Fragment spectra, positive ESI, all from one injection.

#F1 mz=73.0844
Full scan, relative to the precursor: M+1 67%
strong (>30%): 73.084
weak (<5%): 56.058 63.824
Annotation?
Composition C4H10N+; not identified further. What was isolated is the M+1 isotope of that ion. Observed at 701 s. Collision energy 30.

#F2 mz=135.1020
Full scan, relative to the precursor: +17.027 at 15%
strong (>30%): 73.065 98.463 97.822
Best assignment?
Composition C6H15O3+; not identified further. This scan alone may not settle the call. Much of the strong signal is not assigned to this ion. Observed at 702 s. Collision energy 30.

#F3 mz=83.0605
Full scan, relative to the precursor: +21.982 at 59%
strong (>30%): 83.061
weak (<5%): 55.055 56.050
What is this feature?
C4H7N2+; most likely C4H6N2 as [M+H]+. No structure assigned. Observed at 703 s. Collision energy 30.

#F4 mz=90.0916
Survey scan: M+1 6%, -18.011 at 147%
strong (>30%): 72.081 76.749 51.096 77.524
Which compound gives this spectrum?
Composition C4H12NO+; not identified further. This scan alone may not settle the call. Much of the strong signal is not assigned to this ion. Observed at 704 s. Collision energy 30.

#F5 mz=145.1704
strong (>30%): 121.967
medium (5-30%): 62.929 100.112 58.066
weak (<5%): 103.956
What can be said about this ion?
C8H21N2+; most likely C8H20N2 as [M+H]+. No structure assigned. Much of the strong signal is not assigned to this ion. The spectrum may be mixed. Observed at 705 s. Collision energy 30.

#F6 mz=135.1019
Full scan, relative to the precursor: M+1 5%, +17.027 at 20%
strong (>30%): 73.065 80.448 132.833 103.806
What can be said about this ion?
Composition C6H15O3+; not identified further. This scan alone may not settle the call. Much of the strong signal is not assigned to this ion. Observed at 705 s. Collision energy 30.

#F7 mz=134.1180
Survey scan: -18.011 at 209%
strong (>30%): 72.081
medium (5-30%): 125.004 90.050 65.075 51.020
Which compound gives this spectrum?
C6H16NO2+; most likely C6H15NO2 as [M+H]+. No structure assigned. (p = 0.89). Observed at 706 s. Collision energy 30.
Peak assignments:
  72.081: C4H10N+ (C2H6O2 lost)
Candidates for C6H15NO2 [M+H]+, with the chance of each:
  2-(2-(Dimethylamino)ethoxy)ethanol, CN(C)CCOCCO: 12%
  2-(3-amino-2-methylpropoxy)ethanol, CC(CN)COCCO: 3%
  none of these: 85%

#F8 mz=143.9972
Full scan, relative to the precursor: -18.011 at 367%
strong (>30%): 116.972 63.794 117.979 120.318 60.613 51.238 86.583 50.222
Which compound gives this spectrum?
Reads as inorganic or metal-containing ion. This scan alone may not settle the call. (p = 0.78). Observed at 706 s. Collision energy 30.

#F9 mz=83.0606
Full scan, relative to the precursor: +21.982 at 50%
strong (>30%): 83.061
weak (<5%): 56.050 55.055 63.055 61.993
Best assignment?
C4H7N2+; most likely C4H6N2 as [M+H]+. No structure assigned. Observed at 707 s. Collision energy 30.

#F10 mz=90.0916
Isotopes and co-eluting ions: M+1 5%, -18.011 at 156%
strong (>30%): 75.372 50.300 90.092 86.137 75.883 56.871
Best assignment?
Composition C4H12NO+; not identified further. This scan alone may not settle the call. Much of the strong signal is not assigned to this ion. Observed at 707 s. Collision energy 30.

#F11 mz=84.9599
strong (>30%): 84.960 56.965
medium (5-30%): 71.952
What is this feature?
Reads as inorganic or metal-containing ion. This scan alone may not settle the call. (p = 0.78). Observed at 708 s. Collision energy 30.

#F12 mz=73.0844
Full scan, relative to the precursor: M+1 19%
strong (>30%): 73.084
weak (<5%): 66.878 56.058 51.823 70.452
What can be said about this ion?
Composition C4H10N+; not identified further. What was isolated is the M+1 isotope of that ion. Observed at 709 s. Collision energy 30.

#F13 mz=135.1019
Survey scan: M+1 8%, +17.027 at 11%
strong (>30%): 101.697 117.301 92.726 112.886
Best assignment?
Composition C6H15O3+; not identified further. This scan alone may not settle the call. Much of the strong signal is not assigned to this ion. Observed at 709 s. Collision energy 30.

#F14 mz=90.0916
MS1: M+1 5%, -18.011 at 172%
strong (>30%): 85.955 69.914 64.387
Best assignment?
Ion formula probably C4H12NO+. This scan alone may not settle the call. Much of the strong signal is not assigned to this ion. Observed at 710 s. Collision energy 30.

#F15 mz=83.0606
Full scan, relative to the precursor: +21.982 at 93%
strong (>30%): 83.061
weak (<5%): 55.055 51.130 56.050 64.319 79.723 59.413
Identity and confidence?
C4H7N2+; most likely C4H6N2 as [M+H]+. No structure assigned. Observed at 710 s. Collision energy 30.

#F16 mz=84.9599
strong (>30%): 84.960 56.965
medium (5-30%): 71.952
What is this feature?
Reads as inorganic or metal-containing ion. This scan alone may not settle the call. (p = 0.78). Observed at 711 s. Collision energy 30.

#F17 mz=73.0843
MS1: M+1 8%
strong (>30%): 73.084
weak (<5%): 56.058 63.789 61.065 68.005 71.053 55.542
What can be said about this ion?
Composition C4H10N+; not identified further. What was isolated is the M+1 isotope of that ion. Observed at 712 s. Collision energy 30.

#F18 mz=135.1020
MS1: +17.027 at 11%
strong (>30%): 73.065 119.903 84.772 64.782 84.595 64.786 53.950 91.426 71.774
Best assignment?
C6H15O3+; most likely C6H14O3 as [M+H]+. No structure assigned. Much of the strong signal is not assigned to this ion. Observed at 713 s. Collision energy 30.

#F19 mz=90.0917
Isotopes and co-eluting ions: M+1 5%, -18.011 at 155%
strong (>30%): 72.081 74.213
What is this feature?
C4H12NO+; most likely C4H11NO as [M+H]+. No structure assigned. This scan alone may not settle the call. (p = 0.80). Observed at 713 s. Collision energy 30.
Peak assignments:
  72.081: C4H10N+ (H2O lost)
Candidates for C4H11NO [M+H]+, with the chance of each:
  Dimethylethanolamine, CN(C)CCO: 19%
  2-(ethylamino)ethanol, CCNCCO: 3%
  none of these: 78%

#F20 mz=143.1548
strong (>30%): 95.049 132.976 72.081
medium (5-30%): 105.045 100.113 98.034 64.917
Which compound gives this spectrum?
Ion formula probably C8H19N2+. Much of the strong signal is not assigned to this ion. Observed at 714 s. Collision energy 30.

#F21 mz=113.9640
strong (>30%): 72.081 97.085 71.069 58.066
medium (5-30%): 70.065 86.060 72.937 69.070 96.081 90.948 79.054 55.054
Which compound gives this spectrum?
No annotation. The spectrum may be mixed. Observed at 716 s. Collision energy 30.

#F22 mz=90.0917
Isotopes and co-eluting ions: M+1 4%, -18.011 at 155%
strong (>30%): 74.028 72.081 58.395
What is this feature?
Composition C4H12NO+; not identified further. This scan alone may not settle the call. Much of the strong signal is not assigned to this ion. Observed at 717 s. Collision energy 30.

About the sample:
Organism or sample type: Homo sapiens
MS platform: Thermo Q Exactive Plus Orbitrap
Method: HILIC, positive mode
Time: time point 20
Material: jejunum lumen supernatant
Sample: factor: Time point 20
Dataset: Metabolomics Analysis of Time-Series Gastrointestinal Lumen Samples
